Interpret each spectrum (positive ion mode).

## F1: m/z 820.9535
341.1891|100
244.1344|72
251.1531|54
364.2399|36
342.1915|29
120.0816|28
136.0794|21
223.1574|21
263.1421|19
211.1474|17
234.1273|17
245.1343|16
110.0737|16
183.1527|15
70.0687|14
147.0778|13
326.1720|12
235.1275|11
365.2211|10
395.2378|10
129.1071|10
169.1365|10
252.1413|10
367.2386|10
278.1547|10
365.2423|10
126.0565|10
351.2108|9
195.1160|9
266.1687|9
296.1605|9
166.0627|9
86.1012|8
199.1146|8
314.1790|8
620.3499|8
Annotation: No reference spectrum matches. No confident formula. Fragments with one fitting formula: 120.0816 C8H10N+. It comes off at 5.0 min.

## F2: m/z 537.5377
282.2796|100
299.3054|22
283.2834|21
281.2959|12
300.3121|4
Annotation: [M+H]+ of C34H68N2O2; a weak lead is N-[2-(hexadecanoylamino)ethyl]hexadecanamide, CCCCCCCCCCCCCCCC(=O)NCCNC(=O)CCCCCCCCCCCCCCC or something close to it. Confidence 0.68. It comes off at 11.9 min.
Possible structures for C34H68N2O2 [M+H]+ (probability): N-[2-(hexadecanoylamino)ethyl]hexadecanamide, CCCCCCCCCCCCCCCC(=O)NCCNC(=O)CCCCCCCCCCCCCCC: 0.68; other: 0.32
Peaks: 281.2959 C18H37N2+; 282.2796 C18H36NO+; 299.3054 C18H39N2O+

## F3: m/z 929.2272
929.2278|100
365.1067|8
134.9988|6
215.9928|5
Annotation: Reads as siloxane background ion. A better scan would help confirm this. Confidence 0.93. It comes off at 11.4 min.

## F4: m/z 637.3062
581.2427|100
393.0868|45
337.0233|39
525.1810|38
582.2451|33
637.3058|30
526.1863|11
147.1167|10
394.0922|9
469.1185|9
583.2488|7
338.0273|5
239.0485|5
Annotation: Ion formula probably C33H51O8P2+. Confidence 0.58. It comes off at 8.8 min.
Possible structures for C33H50O8P2 [M+H]+ (probability): CC(C)(C)c1ccc(OP2(=O)OCC3(CO2)COP(=O)(Oc2ccc(C(C)(C)C)cc2C(C)(C)C)OC3)c(C(C)(C)C)c1: 0.47; other: 0.53
Peaks: 147.1167 C11H15+; 239.0485 C11H12O4P+; 337.0233 C11H15O8P2+; 393.0868 C15H23O8P2+; 469.1185 C21H27O8P2+ (loss of C12H24); 525.1810 C25H35O8P2+ (loss of C8H16); 581.2427 C29H43O8P2+ (loss of C4H8); 637.3058 C33H51O8P2+ precursor

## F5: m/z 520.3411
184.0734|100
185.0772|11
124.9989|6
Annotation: Probably LPC 18:2, C26H50NO7P, as [M+H]+. Confidence 0.84. It comes off at 6.7 min.
Peaks: 184.0734 C5H15NO4P+

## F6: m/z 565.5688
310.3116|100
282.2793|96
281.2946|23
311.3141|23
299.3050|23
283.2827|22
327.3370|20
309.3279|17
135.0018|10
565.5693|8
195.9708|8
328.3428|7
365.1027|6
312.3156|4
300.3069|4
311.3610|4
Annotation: Ion formula probably C36H73N2O2+. This spectrum alone may not be enough to confirm it. Confidence 0.72. It comes off at 13.1 min.
Possible structures for C36H72N2O2 [M+H]+ (probability): N-[2-(hexadecanoylamino)ethyl]octadecanamide, CCCCCCCCCCCCCCCCCC(=O)NCCNC(=O)CCCCCCCCCCCCCCC: 0.10; CCCCCCCCCCCCCCCC(=O)NCCN(CC)C(=O)CCCCCCCCCCCCCCC (in silico): 0.04; other: 0.86
Peaks: 282.2793 C18H36NO+; 309.3279 C20H41N2+; 310.3116 C20H40NO+; 327.3370 C20H43N2O+; 565.5693 C36H73N2O2+ precursor

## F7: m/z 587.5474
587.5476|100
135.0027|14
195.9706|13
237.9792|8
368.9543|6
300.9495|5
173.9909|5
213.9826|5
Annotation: Reads as inorganic or metal-containing ion. Confidence 0.80. It comes off at 13.0 min.

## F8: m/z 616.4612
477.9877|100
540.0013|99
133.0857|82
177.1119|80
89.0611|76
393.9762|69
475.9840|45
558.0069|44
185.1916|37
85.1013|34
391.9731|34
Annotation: Ion C30H66NO11+, likely [M+NH4]+ of C30H62O11; structure open. Much of the strong signal is not assigned to this ion. It comes off at 7.1 min.

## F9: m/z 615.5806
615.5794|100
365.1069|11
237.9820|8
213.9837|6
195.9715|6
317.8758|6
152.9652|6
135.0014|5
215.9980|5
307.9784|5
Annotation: Reads as inorganic or metal-containing ion. A better scan would help confirm this. Confidence 0.78. It comes off at 11.8 min.

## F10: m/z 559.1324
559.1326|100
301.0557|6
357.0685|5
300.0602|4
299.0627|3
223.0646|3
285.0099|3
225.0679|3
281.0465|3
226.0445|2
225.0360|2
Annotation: Reads as siloxane background ion. A better scan would help confirm this. Confidence 0.93. It comes off at 8.9 min.

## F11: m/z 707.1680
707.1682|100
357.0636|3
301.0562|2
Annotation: Reads as siloxane background ion. A better scan would help confirm this. Confidence 0.93. It comes off at 10.0 min.

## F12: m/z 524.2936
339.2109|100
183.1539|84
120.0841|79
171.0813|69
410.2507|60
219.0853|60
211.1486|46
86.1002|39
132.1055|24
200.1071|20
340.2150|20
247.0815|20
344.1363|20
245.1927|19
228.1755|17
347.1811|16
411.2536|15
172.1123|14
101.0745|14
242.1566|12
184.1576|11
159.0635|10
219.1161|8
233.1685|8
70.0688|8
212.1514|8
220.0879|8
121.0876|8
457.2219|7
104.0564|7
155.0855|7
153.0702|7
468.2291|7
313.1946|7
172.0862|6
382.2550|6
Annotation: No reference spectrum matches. No confident formula. Fragments with one fitting formula: 172.1123 C12H14N+, 155.0855 C12H11+. It comes off at 5.1 min.

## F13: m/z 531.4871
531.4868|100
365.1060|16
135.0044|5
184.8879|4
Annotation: Composition C32H64N2NaO2+; not identified further. Another ion of the same compound would help confirm this. It comes off at 11.1 min.

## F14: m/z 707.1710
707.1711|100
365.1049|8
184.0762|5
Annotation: Reads as siloxane background ion. A better scan would help confirm this. Confidence 0.93. It comes off at 10.0 min.

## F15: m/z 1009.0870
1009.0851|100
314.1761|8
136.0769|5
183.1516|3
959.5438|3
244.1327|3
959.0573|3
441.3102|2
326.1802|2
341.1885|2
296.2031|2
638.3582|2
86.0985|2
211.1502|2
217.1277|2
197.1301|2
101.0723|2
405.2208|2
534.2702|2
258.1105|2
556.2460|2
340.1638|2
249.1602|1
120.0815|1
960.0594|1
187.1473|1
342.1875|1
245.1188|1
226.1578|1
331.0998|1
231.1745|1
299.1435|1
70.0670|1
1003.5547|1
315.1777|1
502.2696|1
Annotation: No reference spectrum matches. No confident formula. Fragments with one fitting formula: 136.0769 C8H10NO+, 120.0815 C8H10N+. It comes off at 4.9 min.

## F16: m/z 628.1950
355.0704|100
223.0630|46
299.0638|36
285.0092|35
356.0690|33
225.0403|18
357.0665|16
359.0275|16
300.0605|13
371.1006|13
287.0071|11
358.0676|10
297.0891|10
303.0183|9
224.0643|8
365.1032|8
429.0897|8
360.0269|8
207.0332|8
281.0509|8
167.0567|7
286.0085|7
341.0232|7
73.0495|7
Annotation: Reads as siloxane background ion. Confidence 0.95. It comes off at 9.5 min.

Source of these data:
Sample origin: Bos taurus (cow) with fermenting bacteria
Mass spectrometer: maXis
Study design: Metabolite profiling of commercial and homemade yogurts, milk with yogurt culture, and organic milk from a food metabolomics class project. Samples differ by product type and brand, with a few runs of solvent blanks and standards.
Material: yogurt
Extract: ethanol-water (19:1)
Method: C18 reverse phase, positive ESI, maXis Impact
Brand: Kroger
Project: Sytem wide MS class 2018 Food group 4 milk yogurt
Repository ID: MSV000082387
